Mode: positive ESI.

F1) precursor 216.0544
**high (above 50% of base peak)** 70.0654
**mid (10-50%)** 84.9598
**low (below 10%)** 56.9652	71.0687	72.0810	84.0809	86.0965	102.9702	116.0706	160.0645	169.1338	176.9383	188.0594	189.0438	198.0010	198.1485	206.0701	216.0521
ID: Fragments with one fitting formula: 72.0810 C4H10N+, 70.0654 C4H8N+. Observed at 0.4 min.

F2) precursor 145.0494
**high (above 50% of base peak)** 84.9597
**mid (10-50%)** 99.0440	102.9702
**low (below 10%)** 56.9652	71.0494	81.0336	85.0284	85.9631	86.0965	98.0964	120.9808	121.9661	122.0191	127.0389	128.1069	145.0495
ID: Best ion formula, uncertain: C6H9O4+. Some main peaks are unassigned, so the spectrum may be mixed. Observed at 0.4 min.

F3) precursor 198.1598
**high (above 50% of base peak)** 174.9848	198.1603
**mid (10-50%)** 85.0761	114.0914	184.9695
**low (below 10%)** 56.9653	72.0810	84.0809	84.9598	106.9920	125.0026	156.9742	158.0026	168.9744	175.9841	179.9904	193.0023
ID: Best ion formula, uncertain: C10H20N3O+. This scan alone may not settle the call. Observed at 0.4 min.

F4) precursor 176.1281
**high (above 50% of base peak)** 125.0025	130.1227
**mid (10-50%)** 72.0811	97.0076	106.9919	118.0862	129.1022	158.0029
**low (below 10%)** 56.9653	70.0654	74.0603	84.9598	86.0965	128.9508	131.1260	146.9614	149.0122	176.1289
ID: C8H18NO3+; most likely C8H17NO3 as [M+H]+. No structure assigned. Class: Carboxylic acids and derivatives. Observed at 0.4 min.
Peak assignments: 70.0654 C4H8N+ (loss of C4H10O3) | 72.0811 C4H10N+ (loss of C4H8O3) | 74.0603 C3H8NO+ (loss of C5H10O2) | 86.0965 C5H12N+ (loss of C3H6O3) | 118.0862 C5H12NO2+ (loss of C3H6O) | 130.1227 C7H16NO+ (loss of CH2O2) | 176.1289 C8H18NO3+ (precursor)

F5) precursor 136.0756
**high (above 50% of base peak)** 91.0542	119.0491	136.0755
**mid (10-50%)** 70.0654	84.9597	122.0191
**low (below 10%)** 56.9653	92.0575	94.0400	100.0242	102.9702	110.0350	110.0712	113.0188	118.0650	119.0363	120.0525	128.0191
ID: The ion is C8H10NO+. This scan alone may not settle the call. Observed at 0.4 min.
Peak assignments: 70.0654 C4H8N+ (loss of C4H2O) | 91.0542 C7H7+ (loss of CH3NO) | 118.0650 C8H8N+ (loss of H2O) | 119.0491 C8H7O+ (loss of NH3) | 136.0755 C8H10NO+ (precursor)

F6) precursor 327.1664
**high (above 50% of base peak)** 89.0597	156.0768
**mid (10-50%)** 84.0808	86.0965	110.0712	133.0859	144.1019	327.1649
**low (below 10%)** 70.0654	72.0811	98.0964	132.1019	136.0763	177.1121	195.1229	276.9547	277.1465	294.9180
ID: Best ion formula, uncertain: C14H23N4O5+. This ion alone may not settle the call. Observed at 0.4 min.
Peak assignments: 70.0654 C4H8N+ | 72.0811 C4H10N+ | 84.0808 C5H10N+ | 86.0965 C5H12N+ | 89.0597 C4H9O2+ | 98.0964 C6H12N+ | 110.0712 C5H8N3+ | 132.1019 C6H14NO2+ (loss of C8H9N3O3) | 133.0859 C6H13O3+ (loss of C8H10N4O2) | 136.0763 C8H10NO+ (loss of C6H13N3O4) | 144.1019 C7H14NO2+ (loss of C7H9N3O3) | 156.0768 C6H10N3O2+ (loss of C8H13NO3) | 177.1121 C8H17O4+ (loss of C6H6N4O) | 195.1229 C8H19O5+ (loss of C6H4N4) | 327.1649 C14H23N4O5+ (precursor)

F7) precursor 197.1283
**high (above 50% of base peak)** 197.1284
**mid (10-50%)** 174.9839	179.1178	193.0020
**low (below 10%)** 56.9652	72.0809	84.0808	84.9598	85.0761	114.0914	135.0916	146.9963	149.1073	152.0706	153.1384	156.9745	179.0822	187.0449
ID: C10H17N2O2+; most likely C10H16N2O2 as [M+H]+. No structure assigned. Observed at 0.4 min.
Peak assignments: 72.0809 C4H10N+ (loss of C6H7NO2) | 84.0808 C5H10N+ (loss of C5H7NO2) | 85.0761 C4H9N2+ (loss of C6H8O2) | 114.0914 C6H12NO+ (loss of C4H5NO) | 135.0916 C8H11N2+ (loss of C2H6O2) | 149.1073 C9H13N2+ (loss of CH4O2) | 152.0706 C8H10NO2+ (loss of C2H7N) | 153.1384 C9H17N2+ (loss of CO2) | 179.1178 C10H15N2O+ (loss of H2O) | 197.1284 C10H17N2O2+ (precursor)

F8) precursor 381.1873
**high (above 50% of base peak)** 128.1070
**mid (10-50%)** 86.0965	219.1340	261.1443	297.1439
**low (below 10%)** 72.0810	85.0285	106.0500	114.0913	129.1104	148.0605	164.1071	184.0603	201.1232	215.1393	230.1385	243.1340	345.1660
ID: Best ion formula, uncertain: C15H29N2O9+. Observed at 0.4 min.
Peak assignments: 72.0810 C4H10N+ | 85.0285 C4H5O2+ | 86.0965 C5H12N+ | 114.0913 C6H12NO+ | 128.1070 C7H14NO+ | 148.0605 C5H10NO4+ | 164.1071 C10H14NO+ | 215.1393 C10H19N2O3+ (loss of C5H10O6) | 219.1340 C9H19N2O4+ (loss of C6H10O5) | 230.1385 C11H20NO4+ (loss of C4H9NO5) | 243.1340 C11H19N2O4+ (loss of C4H10O5) | 261.1443 C11H21N2O5+ (loss of C4H8O4) | 297.1439 C14H21N2O5+ (loss of CH8O4) | 345.1660 C15H25N2O7+ (loss of 2 H2O)
Chance of each structure for C15H28N2O9 [M+H]+: CCC(C)C(NCC1(O)OCC(O)C(O)C1O)C(=O)NC(CO)C(=O)O, p=9% | CC(C)CC(NC1OC(CO)C(O)C(O)C1O)C(=O)NC(CO)C(=O)O (in silico), p=4% | none of these, p=87%

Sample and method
Mass spectrometer: Q Exactive
Study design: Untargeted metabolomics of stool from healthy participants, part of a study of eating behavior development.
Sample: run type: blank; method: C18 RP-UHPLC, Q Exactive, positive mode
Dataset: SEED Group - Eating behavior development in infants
Keywords: Metabolomics
